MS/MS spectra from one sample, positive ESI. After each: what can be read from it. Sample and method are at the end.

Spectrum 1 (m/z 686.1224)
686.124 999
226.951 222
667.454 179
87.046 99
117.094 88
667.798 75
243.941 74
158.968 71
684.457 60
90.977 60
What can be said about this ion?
Likely inorganic or metal-containing ion. (p = 0.80). Elutes at 11.7 min.

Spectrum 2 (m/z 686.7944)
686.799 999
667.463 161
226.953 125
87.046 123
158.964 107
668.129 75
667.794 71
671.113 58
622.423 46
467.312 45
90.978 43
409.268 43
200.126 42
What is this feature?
Likely inorganic or metal-containing ion. This scan alone may not settle the call. (p = 0.78). Elutes at 11.7 min.

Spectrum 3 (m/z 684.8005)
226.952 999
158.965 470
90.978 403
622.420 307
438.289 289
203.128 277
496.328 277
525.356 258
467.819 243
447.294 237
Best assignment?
Likely inorganic or metal-containing ion. This scan alone may not settle the call. (p = 0.73). Elutes at 11.8 min.

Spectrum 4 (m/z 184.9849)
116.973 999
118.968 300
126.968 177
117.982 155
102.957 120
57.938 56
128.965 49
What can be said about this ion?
Likely inorganic or metal-containing ion. (p = 0.80). Elutes at 11.8 min.

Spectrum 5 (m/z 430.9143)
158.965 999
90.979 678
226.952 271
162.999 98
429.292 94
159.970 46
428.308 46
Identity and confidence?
Probably not a sample metabolite as such: salt cluster ion, C6H6O12Na7+. (p = 0.84). Elutes at 12.1 min.

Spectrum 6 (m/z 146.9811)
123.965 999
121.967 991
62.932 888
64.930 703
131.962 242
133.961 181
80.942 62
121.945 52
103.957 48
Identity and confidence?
Likely inorganic or metal-containing ion. (p = 0.80). Elutes at 12.2 min.

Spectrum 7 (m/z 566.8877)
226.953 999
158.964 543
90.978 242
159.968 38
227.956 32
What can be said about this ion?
Likely inorganic or metal-containing ion. (p = 0.80). Elutes at 12.3 min.

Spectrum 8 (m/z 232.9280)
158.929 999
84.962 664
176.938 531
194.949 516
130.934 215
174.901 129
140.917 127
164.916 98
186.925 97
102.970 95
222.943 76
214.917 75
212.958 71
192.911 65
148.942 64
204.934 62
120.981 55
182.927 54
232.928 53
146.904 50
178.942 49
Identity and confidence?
Likely inorganic or metal-containing ion. (p = 0.80). Elutes at 12.3 min.

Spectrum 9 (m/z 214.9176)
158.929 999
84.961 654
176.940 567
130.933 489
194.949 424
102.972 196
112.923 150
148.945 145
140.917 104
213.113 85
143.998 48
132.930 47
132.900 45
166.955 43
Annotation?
Likely inorganic or metal-containing ion. (p = 0.80). Elutes at 12.4 min.

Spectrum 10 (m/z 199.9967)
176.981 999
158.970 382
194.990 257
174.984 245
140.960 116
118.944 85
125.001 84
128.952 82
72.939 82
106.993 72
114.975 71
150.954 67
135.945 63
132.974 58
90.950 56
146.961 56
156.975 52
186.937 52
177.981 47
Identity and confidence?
Likely inorganic or metal-containing ion. (p = 0.80). Elutes at 12.4 min.

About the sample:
Sample origin: Mus musculus
Instrument: maXis
Preparation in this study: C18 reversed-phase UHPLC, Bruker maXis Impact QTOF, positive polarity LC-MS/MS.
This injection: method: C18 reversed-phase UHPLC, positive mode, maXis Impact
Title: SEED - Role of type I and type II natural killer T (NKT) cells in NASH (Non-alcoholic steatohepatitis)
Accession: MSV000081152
